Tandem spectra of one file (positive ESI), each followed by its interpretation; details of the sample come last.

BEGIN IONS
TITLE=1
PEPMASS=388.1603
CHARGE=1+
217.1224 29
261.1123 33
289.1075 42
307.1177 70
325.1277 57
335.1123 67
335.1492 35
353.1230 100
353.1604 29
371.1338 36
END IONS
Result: Likely formula C17H22O9 ([M+NH4]+, ion C17H26NO9+). Class: Prenol lipids. It comes off at 4.0 min.
Peak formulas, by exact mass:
- 371.1338 C17H23O9+ (loss of NH3)
- 307.1177 C16H19O6+ (loss of CH7NO3)
- 289.1075 C16H17O5+ (loss of CH9NO4)
- 261.1123 C15H17O4+ (loss of C2H9NO5)
- 217.1224 C14H17O2+ (loss of C3H9NO7)

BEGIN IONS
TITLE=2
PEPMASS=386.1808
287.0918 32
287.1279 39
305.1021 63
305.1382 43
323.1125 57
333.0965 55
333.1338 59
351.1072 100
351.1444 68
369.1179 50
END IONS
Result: Likely formula C18H24O8 ([M+NH4]+, ion C18H28NO8+). It comes off at 3.6 min.
Peak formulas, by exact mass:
- 351.1444 C18H23O7+ (loss of H2O + NH3)
- 333.1338 C18H21O6+ (loss of 2 H2O + NH3)
- 305.1021 C16H17O6+ (loss of C2H11NO2)
- 287.1279 C17H19O4+ (loss of CH9NO4)
- 287.0918 C16H15O5+ (loss of C2H13NO3)

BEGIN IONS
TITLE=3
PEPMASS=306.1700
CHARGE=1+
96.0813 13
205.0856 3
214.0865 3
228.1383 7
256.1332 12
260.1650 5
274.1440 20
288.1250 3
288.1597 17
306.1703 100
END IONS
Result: Likely formula C17H23NO4 ([M+H]+, ion C17H24NO4+). It comes off at 3.7 min.
Peak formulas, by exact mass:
- 306.1703 precursor
- 288.1597 C17H22NO3+ (loss of H2O)
- 274.1440 C16H20NO3+ (loss of CH4O)
- 260.1650 C16H22NO2+ (loss of CH2O2)
- 256.1332 C16H18NO2+ (loss of CH6O2)
- 228.1383 C15H18NO+ (loss of C2H6O3)
- 96.0813 C6H10N+

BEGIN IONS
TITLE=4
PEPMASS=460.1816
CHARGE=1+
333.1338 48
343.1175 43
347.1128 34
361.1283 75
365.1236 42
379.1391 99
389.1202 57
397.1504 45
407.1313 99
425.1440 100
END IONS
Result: Likely formula C20H26O11 ([M+NH4]+, ion C20H30NO11+). It comes off at 4.1 min.

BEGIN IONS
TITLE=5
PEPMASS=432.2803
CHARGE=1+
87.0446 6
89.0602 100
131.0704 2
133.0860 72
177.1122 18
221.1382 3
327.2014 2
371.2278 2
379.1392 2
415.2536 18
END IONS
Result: Likely Nonaethylene glycol, OCCOCCOCCOCCOCCOCCOCCOCCOCCO (C18H38O10, [M+NH4]+). Class: Organooxygen compounds. It comes off at 3.9 min.
Peak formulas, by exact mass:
- 177.1122 C8H17O4+
- 133.0860 C6H13O3+
- 89.0602 C4H9O2+
- 87.0446 C4H7O2+
Candidates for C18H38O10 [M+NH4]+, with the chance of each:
- Nonaethylene glycol, OCCOCCOCCOCCOCCOCCOCCOCCOCCO: 0.88
- not listed: 0.12

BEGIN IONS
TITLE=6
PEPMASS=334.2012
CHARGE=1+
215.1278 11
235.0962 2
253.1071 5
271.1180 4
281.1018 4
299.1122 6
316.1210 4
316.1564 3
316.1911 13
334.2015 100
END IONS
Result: Likely formula C19H27NO4 ([M+H]+, ion C19H28NO4+). It comes off at 4.1 min.

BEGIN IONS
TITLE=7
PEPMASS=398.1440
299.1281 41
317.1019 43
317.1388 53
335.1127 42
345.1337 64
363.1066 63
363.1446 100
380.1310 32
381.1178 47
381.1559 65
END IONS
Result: Ion formula C18H24NO9+; adduct and structure open. It comes off at 3.8 min.

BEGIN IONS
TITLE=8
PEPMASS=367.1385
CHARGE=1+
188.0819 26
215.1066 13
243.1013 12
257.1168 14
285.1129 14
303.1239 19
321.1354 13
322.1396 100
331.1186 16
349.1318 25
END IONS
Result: Likely formula C18H22O8 ([M+H]+, ion C18H23O8+). It comes off at 4.1 min.

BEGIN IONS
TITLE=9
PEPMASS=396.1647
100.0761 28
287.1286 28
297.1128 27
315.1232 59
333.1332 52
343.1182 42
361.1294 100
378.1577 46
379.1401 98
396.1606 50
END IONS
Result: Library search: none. Candidate ion formulas, none certain: C19H26NO8+ (score 0.73, explains 60%). Under C19H26NO8+: fragments: 379.1401 C19H23O8+, 361.1294 C19H21O7+, 343.1182 C19H19O6+, 315.1232 C18H19O5+, 297.1128 C18H17O4+, 287.1286 C17H19O4+. Losses from the precursor: NH3 to 379.1401, H2O + NH3 to 361.1294. It comes off at 4.1 min.

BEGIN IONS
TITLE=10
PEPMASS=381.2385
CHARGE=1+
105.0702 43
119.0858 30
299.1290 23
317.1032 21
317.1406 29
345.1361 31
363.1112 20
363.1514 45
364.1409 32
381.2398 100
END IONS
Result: Best ion formula, uncertain: C20H33N2O5+. Another ion of the same compound would help confirm this. It comes off at 3.8 min.

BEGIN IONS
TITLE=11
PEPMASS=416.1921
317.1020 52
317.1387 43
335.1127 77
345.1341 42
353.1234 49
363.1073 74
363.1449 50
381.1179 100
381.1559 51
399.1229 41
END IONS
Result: Likely formula C19H26O9 ([M+NH4]+, ion C19H30NO9+). It comes off at 3.8 min.
Peak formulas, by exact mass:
- 381.1559 C19H25O8+ (loss of H2O + NH3)
- 363.1449 C19H23O7+ (loss of 2 H2O + NH3)
- 353.1234 C17H21O8+ (loss of C2H9NO)
- 345.1341 C19H21O6+ (loss of H9NO3)
- 335.1127 C17H19O7+ (loss of C2H11NO2)
- 317.1387 C18H21O5+ (loss of CH9NO4)

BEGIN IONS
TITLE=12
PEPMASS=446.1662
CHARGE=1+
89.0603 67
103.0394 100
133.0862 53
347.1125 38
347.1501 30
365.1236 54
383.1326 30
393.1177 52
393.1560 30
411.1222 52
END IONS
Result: Likely formula C19H24O11 ([M+NH4]+, ion C19H28NO11+). It comes off at 3.9 min.
Peak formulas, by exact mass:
- 365.1236 C18H21O8+ (loss of CH7NO3)
- 133.0862 C6H13O3+
- 103.0394 C4H7O3+
- 89.0603 C4H9O2+

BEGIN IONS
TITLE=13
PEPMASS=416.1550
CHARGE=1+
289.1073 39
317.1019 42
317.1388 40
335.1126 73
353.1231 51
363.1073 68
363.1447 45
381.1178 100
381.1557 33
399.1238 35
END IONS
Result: Likely formula C18H22O10 ([M+NH4]+, ion C18H26NO10+). It comes off at 3.6 min.

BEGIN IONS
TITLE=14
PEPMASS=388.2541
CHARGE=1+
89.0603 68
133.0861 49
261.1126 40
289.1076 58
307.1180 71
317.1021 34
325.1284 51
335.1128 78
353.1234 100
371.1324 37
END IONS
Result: Ion formula C16H38NO9+; adduct and structure open. Much of the strong signal is not assigned to this ion. It comes off at 3.6 min.

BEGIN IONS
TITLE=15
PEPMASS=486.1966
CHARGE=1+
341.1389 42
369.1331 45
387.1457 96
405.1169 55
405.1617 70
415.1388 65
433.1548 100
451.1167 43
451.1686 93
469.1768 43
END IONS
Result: Likely formula C22H28O11 ([M+NH4]+, ion C22H32NO11+). It comes off at 4.0 min.

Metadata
Source given for the study: environmental samples
MS platform: Q Exactive
Preparation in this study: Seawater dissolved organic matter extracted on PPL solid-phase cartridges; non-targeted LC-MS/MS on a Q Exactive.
Extract: PPL solid-phase extraction
Setting: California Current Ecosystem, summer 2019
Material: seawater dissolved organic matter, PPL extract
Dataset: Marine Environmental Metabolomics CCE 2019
